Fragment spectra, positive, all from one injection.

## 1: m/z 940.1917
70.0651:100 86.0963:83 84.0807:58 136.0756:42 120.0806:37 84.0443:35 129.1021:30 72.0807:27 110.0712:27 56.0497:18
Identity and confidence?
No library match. No confident formula. Small ions: 86.0963 C5H12N+, 84.0807 C5H10N+, 70.0651 C4H8N+. Commonly read as 86.0963 (leucine or isoleucine immonium), 84.0807 (lysine or pipecolate immonium), 70.0651 (proline immonium), though other structures fit. Elutes at 300 s.

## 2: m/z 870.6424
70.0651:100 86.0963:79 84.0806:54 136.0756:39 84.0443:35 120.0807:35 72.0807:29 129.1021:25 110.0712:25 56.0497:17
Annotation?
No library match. No confident formula. Small ions: 86.0963 C5H12N+, 84.0806 C5H10N+, 70.0651 C4H8N+. Commonly read as 86.0963 (leucine or isoleucine immonium), 84.0806 (lysine or pipecolate immonium), 70.0651 (proline immonium), though other structures fit. Elutes at 301 s.

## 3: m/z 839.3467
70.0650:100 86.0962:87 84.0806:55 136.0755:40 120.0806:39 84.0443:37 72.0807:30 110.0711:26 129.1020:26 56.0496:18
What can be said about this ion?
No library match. No confident formula. Small ions: 86.0962 C5H12N+, 84.0806 C5H10N+, 70.0650 C4H8N+. Commonly read as 86.0962 (leucine or isoleucine immonium), 84.0806 (lysine or pipecolate immonium), 70.0650 (proline immonium), though other structures fit. Elutes at 298 s.

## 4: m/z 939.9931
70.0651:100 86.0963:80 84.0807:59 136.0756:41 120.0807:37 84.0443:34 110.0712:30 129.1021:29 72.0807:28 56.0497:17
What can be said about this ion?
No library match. No confident formula. Small ions: 86.0963 C5H12N+, 84.0807 C5H10N+, 70.0651 C4H8N+. Commonly read as 86.0963 (leucine or isoleucine immonium), 84.0807 (lysine or pipecolate immonium), 70.0651 (proline immonium), though other structures fit. Elutes at 300 s.

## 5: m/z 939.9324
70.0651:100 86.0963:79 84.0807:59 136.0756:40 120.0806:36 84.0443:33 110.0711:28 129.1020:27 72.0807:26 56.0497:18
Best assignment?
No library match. No confident formula. Small ions: 86.0963 C5H12N+, 84.0807 C5H10N+, 70.0651 C4H8N+. Commonly read as 86.0963 (leucine or isoleucine immonium), 84.0807 (lysine or pipecolate immonium), 70.0651 (proline immonium), though other structures fit. Elutes at 300 s.

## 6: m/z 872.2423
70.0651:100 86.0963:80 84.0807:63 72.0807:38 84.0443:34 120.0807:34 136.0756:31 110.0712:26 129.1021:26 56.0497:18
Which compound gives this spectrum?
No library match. No confident formula. Small ions: 86.0963 C5H12N+, 84.0807 C5H10N+, 70.0651 C4H8N+. Commonly read as 86.0963 (leucine or isoleucine immonium), 84.0807 (lysine or pipecolate immonium), 70.0651 (proline immonium), though other structures fit. Elutes at 297 s.

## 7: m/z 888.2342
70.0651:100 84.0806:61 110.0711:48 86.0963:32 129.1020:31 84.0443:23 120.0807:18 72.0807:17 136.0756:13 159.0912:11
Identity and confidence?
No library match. No confident formula. Small ions: 110.0711 C5H8N3+, 84.0806 C5H10N+, 70.0651 C4H8N+. Commonly read as 110.0711 (histidine immonium), 84.0806 (lysine or pipecolate immonium), 70.0651 (proline immonium), though other structures fit. Elutes at 293 s.

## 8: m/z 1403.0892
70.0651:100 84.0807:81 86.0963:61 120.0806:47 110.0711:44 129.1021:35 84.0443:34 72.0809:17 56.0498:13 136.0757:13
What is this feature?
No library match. No confident formula. Small ions: 86.0963 C5H12N+, 84.0807 C5H10N+, 70.0651 C4H8N+. Commonly read as 86.0963 (leucine or isoleucine immonium), 84.0807 (lysine or pipecolate immonium), 70.0651 (proline immonium), though other structures fit. Elutes at 297 s.

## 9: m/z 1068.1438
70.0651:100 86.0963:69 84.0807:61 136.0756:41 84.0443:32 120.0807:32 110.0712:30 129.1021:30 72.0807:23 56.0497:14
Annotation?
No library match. No confident formula. Small ions: 86.0963 C5H12N+, 84.0807 C5H10N+, 70.0651 C4H8N+. Commonly read as 86.0963 (leucine or isoleucine immonium), 84.0807 (lysine or pipecolate immonium), 70.0651 (proline immonium), though other structures fit. Elutes at 300 s.

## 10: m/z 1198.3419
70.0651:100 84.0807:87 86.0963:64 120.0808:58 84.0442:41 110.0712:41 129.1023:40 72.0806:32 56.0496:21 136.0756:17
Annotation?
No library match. No confident formula. Small ions: 86.0963 C5H12N+, 84.0807 C5H10N+, 70.0651 C4H8N+. Commonly read as 86.0963 (leucine or isoleucine immonium), 84.0807 (lysine or pipecolate immonium), 70.0651 (proline immonium), though other structures fit. Elutes at 295 s.

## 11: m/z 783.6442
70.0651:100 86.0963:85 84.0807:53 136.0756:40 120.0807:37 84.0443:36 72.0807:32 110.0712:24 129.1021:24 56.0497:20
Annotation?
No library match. No confident formula. Small ions: 86.0963 C5H12N+, 84.0807 C5H10N+, 70.0651 C4H8N+. Commonly read as 86.0963 (leucine or isoleucine immonium), 84.0807 (lysine or pipecolate immonium), 70.0651 (proline immonium), though other structures fit. Elutes at 299 s.

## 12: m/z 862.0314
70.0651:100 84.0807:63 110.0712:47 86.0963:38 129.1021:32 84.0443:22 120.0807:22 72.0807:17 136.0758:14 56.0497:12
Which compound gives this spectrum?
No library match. No confident formula. Small ions: 110.0712 C5H8N3+, 84.0807 C5H10N+, 70.0651 C4H8N+. Commonly read as 110.0712 (histidine immonium), 84.0807 (lysine or pipecolate immonium), 70.0651 (proline immonium), though other structures fit. Elutes at 294 s.

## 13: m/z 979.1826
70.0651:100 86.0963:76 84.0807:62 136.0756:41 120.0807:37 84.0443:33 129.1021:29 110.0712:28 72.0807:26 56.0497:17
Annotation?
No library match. No confident formula. Small ions: 86.0963 C5H12N+, 84.0807 C5H10N+, 70.0651 C4H8N+. Commonly read as 86.0963 (leucine or isoleucine immonium), 84.0807 (lysine or pipecolate immonium), 70.0651 (proline immonium), though other structures fit. Elutes at 300 s.

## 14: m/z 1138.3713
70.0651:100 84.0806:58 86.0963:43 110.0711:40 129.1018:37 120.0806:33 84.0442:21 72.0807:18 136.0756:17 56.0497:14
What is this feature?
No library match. No confident formula. Small ions: 86.0963 C5H12N+, 84.0806 C5H10N+, 70.0651 C4H8N+. Commonly read as 86.0963 (leucine or isoleucine immonium), 84.0806 (lysine or pipecolate immonium), 70.0651 (proline immonium), though other structures fit. Elutes at 294 s.

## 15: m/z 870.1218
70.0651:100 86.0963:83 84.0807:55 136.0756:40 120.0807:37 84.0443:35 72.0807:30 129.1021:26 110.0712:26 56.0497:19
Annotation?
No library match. No confident formula. Small ions: 86.0963 C5H12N+, 84.0807 C5H10N+, 70.0651 C4H8N+. Commonly read as 86.0963 (leucine or isoleucine immonium), 84.0807 (lysine or pipecolate immonium), 70.0651 (proline immonium), though other structures fit. Elutes at 299 s.

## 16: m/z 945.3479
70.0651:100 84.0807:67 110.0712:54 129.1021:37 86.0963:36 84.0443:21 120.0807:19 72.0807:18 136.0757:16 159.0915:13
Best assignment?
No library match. No confident formula. Small ions: 110.0712 C5H8N3+, 84.0807 C5H10N+, 70.0651 C4H8N+. Commonly read as 110.0712 (histidine immonium), 84.0807 (lysine or pipecolate immonium), 70.0651 (proline immonium), though other structures fit. Elutes at 294 s.

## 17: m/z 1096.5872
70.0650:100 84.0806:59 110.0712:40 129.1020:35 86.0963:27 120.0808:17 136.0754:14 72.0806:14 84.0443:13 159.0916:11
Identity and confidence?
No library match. No confident formula. Small ions: 110.0712 C5H8N3+, 84.0806 C5H10N+, 70.0650 C4H8N+. Commonly read as 110.0712 (histidine immonium), 84.0806 (lysine or pipecolate immonium), 70.0650 (proline immonium), though other structures fit. Elutes at 292 s.

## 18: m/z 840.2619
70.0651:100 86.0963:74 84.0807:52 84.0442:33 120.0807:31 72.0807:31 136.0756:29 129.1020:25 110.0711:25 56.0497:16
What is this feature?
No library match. No confident formula. Small ions: 86.0963 C5H12N+, 84.0807 C5H10N+, 70.0651 C4H8N+. Commonly read as 86.0963 (leucine or isoleucine immonium), 84.0807 (lysine or pipecolate immonium), 70.0651 (proline immonium), though other structures fit. Elutes at 296 s.

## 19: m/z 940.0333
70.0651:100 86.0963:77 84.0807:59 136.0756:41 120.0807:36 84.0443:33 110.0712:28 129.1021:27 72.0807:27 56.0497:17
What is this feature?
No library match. No confident formula. Small ions: 86.0963 C5H12N+, 84.0807 C5H10N+, 70.0651 C4H8N+. Commonly read as 86.0963 (leucine or isoleucine immonium), 84.0807 (lysine or pipecolate immonium), 70.0651 (proline immonium), though other structures fit. Elutes at 301 s.

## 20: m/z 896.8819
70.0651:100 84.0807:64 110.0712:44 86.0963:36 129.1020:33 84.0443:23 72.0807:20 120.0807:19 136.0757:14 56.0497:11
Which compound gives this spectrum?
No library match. No confident formula. Small ions: 110.0712 C5H8N3+, 84.0807 C5H10N+, 70.0651 C4H8N+. Commonly read as 110.0712 (histidine immonium), 84.0807 (lysine or pipecolate immonium), 70.0651 (proline immonium), though other structures fit. Elutes at 294 s.

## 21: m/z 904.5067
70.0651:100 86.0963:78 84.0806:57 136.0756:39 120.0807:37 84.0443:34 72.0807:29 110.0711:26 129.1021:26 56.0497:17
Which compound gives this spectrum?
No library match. No confident formula. Small ions: 86.0963 C5H12N+, 84.0806 C5H10N+, 70.0651 C4H8N+. Commonly read as 86.0963 (leucine or isoleucine immonium), 84.0806 (lysine or pipecolate immonium), 70.0651 (proline immonium), though other structures fit. Elutes at 297 s.

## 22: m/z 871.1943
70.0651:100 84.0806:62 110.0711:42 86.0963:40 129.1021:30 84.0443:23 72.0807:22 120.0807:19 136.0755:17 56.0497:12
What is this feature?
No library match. No confident formula. Small ions: 110.0711 C5H8N3+, 84.0806 C5H10N+, 70.0651 C4H8N+. Commonly read as 110.0711 (histidine immonium), 84.0806 (lysine or pipecolate immonium), 70.0651 (proline immonium), though other structures fit. Elutes at 293 s.

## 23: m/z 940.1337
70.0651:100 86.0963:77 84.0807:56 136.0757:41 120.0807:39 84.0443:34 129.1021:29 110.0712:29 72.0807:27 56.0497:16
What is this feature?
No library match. No confident formula. Small ions: 86.0963 C5H12N+, 84.0807 C5H10N+, 70.0651 C4H8N+. Commonly read as 86.0963 (leucine or isoleucine immonium), 84.0807 (lysine or pipecolate immonium), 70.0651 (proline immonium), though other structures fit. Elutes at 299 s.

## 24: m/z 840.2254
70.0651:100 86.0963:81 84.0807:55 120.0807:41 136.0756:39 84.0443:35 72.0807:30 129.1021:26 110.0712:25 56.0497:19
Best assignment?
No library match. No confident formula. Small ions: 86.0963 C5H12N+, 84.0807 C5H10N+, 70.0651 C4H8N+. Commonly read as 86.0963 (leucine or isoleucine immonium), 84.0807 (lysine or pipecolate immonium), 70.0651 (proline immonium), though other structures fit. Elutes at 298 s.

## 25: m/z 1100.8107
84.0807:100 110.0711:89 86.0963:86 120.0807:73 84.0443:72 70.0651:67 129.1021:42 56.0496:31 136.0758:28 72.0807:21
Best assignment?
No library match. No confident formula. Small ions: 110.0711 C5H8N3+, 86.0963 C5H12N+, 84.0807 C5H10N+. Commonly read as 110.0711 (histidine immonium), 86.0963 (leucine or isoleucine immonium), 84.0807 (lysine or pipecolate immonium), though other structures fit. Elutes at 293 s.

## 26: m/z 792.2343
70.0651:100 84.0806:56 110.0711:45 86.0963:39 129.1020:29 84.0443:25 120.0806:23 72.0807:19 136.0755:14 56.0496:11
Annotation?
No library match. No confident formula. Small ions: 110.0711 C5H8N3+, 84.0806 C5H10N+, 70.0651 C4H8N+. Commonly read as 110.0711 (histidine immonium), 84.0806 (lysine or pipecolate immonium), 70.0651 (proline immonium), though other structures fit. Elutes at 293 s.

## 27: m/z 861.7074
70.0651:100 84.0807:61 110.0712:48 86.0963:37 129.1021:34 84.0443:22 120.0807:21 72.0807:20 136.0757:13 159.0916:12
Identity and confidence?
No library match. No confident formula. Small ions: 110.0712 C5H8N3+, 84.0807 C5H10N+, 70.0651 C4H8N+. Commonly read as 110.0712 (histidine immonium), 84.0807 (lysine or pipecolate immonium), 70.0651 (proline immonium), though other structures fit. Elutes at 295 s.

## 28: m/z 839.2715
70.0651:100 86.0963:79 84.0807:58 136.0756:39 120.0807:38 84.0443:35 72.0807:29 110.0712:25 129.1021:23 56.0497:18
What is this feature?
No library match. No confident formula. Small ions: 86.0963 C5H12N+, 84.0807 C5H10N+, 70.0651 C4H8N+. Commonly read as 86.0963 (leucine or isoleucine immonium), 84.0807 (lysine or pipecolate immonium), 70.0651 (proline immonium), though other structures fit. Elutes at 298 s.

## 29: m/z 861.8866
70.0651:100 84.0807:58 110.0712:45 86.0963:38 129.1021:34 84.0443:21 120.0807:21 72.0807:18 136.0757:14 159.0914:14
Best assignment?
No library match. No confident formula. Small ions: 110.0712 C5H8N3+, 84.0807 C5H10N+, 70.0651 C4H8N+. Commonly read as 110.0712 (histidine immonium), 84.0807 (lysine or pipecolate immonium), 70.0651 (proline immonium), though other structures fit. Elutes at 294 s.

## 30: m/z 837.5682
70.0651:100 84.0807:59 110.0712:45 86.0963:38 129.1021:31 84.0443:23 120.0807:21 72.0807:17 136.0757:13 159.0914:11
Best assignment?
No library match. No confident formula. Small ions: 110.0712 C5H8N3+, 84.0807 C5H10N+, 70.0651 C4H8N+. Commonly read as 110.0712 (histidine immonium), 84.0807 (lysine or pipecolate immonium), 70.0651 (proline immonium), though other structures fit. Elutes at 293 s.

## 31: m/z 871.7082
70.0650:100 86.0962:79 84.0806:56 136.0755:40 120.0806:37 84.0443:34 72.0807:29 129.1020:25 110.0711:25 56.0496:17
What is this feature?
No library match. No confident formula. Small ions: 86.0962 C5H12N+, 84.0806 C5H10N+, 70.0650 C4H8N+. Commonly read as 86.0962 (leucine or isoleucine immonium), 84.0806 (lysine or pipecolate immonium), 70.0650 (proline immonium), though other structures fit. Elutes at 297 s.

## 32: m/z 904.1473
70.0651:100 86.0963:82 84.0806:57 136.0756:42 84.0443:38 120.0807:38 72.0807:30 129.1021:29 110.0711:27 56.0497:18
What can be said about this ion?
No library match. No confident formula. Small ions: 86.0963 C5H12N+, 84.0806 C5H10N+, 70.0651 C4H8N+. Commonly read as 86.0963 (leucine or isoleucine immonium), 84.0806 (lysine or pipecolate immonium), 70.0651 (proline immonium), though other structures fit. Elutes at 300 s.

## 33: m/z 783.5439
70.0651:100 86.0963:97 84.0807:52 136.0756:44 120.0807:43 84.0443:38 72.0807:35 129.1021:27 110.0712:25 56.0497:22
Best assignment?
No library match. No confident formula. Small ions: 86.0963 C5H12N+, 84.0807 C5H10N+, 70.0651 C4H8N+. Commonly read as 86.0963 (leucine or isoleucine immonium), 84.0807 (lysine or pipecolate immonium), 70.0651 (proline immonium), though other structures fit. Elutes at 299 s.

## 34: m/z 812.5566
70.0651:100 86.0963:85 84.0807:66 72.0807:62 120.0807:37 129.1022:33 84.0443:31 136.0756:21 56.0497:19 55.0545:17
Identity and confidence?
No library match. No confident formula. Small ions: 86.0963 C5H12N+, 84.0807 C5H10N+, 70.0651 C4H8N+. Commonly read as 86.0963 (leucine or isoleucine immonium), 84.0807 (lysine or pipecolate immonium), 70.0651 (proline immonium), though other structures fit. Elutes at 296 s.

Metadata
Organism or sample type: Mus musculus
MS platform: Q Exactive
This injection: extract: 70% methanol; genotype: Baat knockout; material: liver
Study: BAAT knockout mouse metabolome
MassIVE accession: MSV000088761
